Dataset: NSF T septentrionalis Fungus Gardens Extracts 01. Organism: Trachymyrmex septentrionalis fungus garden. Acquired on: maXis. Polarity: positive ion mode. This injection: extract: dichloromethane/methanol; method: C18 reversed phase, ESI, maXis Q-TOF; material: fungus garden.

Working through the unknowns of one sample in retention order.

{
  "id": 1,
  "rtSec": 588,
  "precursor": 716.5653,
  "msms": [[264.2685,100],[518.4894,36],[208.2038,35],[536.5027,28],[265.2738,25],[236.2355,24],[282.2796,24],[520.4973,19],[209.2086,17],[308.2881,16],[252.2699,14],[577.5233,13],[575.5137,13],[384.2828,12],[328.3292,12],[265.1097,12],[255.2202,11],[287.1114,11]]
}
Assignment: Likely formula C40H77NO9 ([M+H]+, ion C40H78NO9+).

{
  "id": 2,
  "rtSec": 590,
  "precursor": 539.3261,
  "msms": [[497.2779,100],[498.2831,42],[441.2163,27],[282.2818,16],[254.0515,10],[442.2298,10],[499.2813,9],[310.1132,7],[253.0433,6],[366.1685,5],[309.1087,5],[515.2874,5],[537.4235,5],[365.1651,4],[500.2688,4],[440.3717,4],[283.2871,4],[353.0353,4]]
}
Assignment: Likely formula C31H49O4P ([M+Na]+, ion C31H49NaO4P+). Class: Organic phosphoric acids and derivatives. This ion alone may not settle the call.
Fragment ions: 441.2163 C24H35NaO4P+ loss of C7H14; 497.2779 C28H43NaO4P+ loss of C3H6

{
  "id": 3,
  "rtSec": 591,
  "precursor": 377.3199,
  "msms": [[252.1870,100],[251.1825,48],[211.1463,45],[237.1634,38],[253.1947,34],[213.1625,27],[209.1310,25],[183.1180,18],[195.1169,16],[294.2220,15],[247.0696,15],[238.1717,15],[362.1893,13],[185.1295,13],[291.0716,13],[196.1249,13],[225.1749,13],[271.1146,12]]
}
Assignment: Best ion formula, uncertain: C28H41+. A better scan would help confirm this.

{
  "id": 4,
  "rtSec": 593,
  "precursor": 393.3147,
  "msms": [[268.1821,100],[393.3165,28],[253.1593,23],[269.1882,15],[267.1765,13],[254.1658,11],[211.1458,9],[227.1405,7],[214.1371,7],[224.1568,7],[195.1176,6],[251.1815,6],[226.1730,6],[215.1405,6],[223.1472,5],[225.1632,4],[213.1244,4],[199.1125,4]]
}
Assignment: Likely formula C28H40O ([M+H]+, ion C28H41O+). A better scan would help confirm this.
Structure candidates for C28H40O [M+H]+, most likely first: 22% Ergosta-4,6,8(14),22-tetraen-3-one, CC(C)C(C)C=CC(C)C1CCC2=C3C=CC4=CC(=O)CCC4(C)C3CCC21C; 5% C=C(C=CC(C)C1CCC2C3=CC=C4CCCCC4(C)C3CCC21C)C(C)C=O; 3% CC(C)C(C)C=CC(C)C1C=CC2C3=C(CCC21C)C1(C)CCC(=O)CC1=CC3 (in silico); 70% something else
Fragment ions: 195.1176 C15H15+ loss of C13H26O; 223.1472 C17H19+ loss of C11H22O; 225.1632 C17H21+ loss of C11H20O; 253.1593 C18H21O+ loss of C10H20; 254.1658 C18H22O+•; 268.1821 C19H24O+•; 393.3165 C28H41O+ precursor

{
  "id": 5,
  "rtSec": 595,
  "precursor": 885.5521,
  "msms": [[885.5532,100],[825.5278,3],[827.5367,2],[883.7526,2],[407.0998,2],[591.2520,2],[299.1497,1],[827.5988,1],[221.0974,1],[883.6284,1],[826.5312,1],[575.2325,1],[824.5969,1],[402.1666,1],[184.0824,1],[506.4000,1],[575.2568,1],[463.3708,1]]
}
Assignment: Best ion formula, uncertain: C55H73N4O6+.

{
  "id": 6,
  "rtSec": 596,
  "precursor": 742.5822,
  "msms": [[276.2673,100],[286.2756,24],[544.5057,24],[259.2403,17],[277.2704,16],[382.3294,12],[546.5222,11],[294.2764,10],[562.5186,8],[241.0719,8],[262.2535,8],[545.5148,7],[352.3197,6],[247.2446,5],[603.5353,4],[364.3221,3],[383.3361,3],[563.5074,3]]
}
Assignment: Likely formula C42H79NO9 ([M+H]+, ion C42H80NO9+).
Fragment ions: 262.2535 C18H32N+; 276.2673 C19H34N+; 352.3197 C22H42NO2+; 382.3294 C23H44NO3+; 545.5148 C33H69O5+ loss of C9H11NO4; 546.5222 C36H68NO2+ loss of C6H12O7; 562.5186 C36H68NO3+ loss of C6H12O6; 603.5353 C39H71O4+ loss of C3H9NO5

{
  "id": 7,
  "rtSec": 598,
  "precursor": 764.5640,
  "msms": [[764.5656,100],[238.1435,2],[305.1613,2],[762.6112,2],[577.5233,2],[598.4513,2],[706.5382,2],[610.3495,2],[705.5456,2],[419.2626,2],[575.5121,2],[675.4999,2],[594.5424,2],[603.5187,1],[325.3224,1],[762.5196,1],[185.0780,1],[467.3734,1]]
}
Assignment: Best ion formula, uncertain: C42H79NNaO9+. This ion alone may not settle the call.

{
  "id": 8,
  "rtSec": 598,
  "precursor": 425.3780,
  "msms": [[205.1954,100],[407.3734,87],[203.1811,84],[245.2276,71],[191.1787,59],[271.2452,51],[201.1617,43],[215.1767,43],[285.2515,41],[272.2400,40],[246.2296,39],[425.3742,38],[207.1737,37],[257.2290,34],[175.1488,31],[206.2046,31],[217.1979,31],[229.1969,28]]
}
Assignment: Composition C30H49O+; not identified further.
